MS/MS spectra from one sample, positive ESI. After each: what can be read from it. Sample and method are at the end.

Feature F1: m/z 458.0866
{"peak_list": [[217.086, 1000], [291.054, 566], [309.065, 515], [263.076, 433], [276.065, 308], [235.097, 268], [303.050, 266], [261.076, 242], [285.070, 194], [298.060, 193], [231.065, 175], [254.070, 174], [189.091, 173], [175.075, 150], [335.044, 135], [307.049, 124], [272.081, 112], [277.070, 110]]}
Ranked ion formulas (unconfirmed): C17H20N3O10S+ 0.64. The first would be C17H19N3O10S as [M+H]+. If C17H20N3O10S+: peaks explained: 309.065 C11H17O8S+, 291.054 C11H15O7S+, 217.086 C13H13O3+. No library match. Retention 211 s.

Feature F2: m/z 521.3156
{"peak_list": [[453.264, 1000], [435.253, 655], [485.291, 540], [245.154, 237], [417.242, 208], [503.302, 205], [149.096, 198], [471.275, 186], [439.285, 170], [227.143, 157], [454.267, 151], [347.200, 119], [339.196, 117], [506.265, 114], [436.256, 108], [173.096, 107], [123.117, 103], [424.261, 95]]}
By mass alone: 149.096 C10H13O+, 123.117 C9H15+. Formula: undetermined. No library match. Retention 309 s.

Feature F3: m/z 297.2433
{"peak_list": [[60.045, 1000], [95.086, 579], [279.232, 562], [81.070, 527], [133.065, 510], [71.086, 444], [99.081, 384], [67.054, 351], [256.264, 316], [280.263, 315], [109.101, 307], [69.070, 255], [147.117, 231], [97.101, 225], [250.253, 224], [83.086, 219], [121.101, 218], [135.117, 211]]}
Losses from the precursor: H2O to 279.232. Ion formula C18H33O3+; adduct and structure open. (p = 1.00). Retention 337 s.

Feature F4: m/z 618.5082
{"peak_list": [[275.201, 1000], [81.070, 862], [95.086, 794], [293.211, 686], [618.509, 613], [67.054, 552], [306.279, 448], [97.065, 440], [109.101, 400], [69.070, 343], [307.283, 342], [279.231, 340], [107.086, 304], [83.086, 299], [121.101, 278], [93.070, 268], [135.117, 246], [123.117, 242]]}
By mass alone: 109.101 C8H13+, 107.086 C8H11+, 97.065 C6H9O+, 95.086 C7H11+, 83.086 C6H11+, 81.070 C6H9+, 69.070 C5H9+, 67.054 C5H7+. Ranked ion formulas (unconfirmed): C38H68NO5+ 0.39. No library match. Retention 579 s.

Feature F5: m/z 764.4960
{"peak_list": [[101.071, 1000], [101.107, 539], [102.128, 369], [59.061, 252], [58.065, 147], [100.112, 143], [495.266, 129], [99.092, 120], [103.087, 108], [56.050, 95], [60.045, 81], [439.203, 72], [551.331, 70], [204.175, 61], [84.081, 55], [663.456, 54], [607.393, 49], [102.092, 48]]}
By mass alone: 103.087 C4H11N2O+, 102.128 C6H16N+, 101.107 C5H13N2+, 101.071 C4H9N2O+, 100.112 C6H14N+, 99.092 C5H11N2+, 59.061 C2H7N2+, 58.065 C3H8N+. Formula: undetermined. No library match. Retention 675 s.

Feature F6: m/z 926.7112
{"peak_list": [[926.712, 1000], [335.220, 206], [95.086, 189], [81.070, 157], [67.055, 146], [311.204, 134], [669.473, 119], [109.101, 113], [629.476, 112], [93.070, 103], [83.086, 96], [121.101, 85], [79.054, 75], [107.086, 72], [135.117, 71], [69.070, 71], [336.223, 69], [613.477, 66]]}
By mass alone: 121.101 C9H13+, 109.101 C8H13+, 95.086 C7H11+, 93.070 C7H9+, 83.086 C6H11+, 81.070 C6H9+, 79.054 C6H7+, 67.055 C5H7+. Formula: undetermined. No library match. Retention 706 s.

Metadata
Organism: Alternaria
Instrument: Q Exactive
Preparation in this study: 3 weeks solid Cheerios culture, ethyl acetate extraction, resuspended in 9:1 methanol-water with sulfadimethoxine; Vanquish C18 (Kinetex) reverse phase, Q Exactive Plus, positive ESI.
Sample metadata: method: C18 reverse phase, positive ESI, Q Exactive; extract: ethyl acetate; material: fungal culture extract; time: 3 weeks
Project: Chemical and Genetic Fungal Diversity
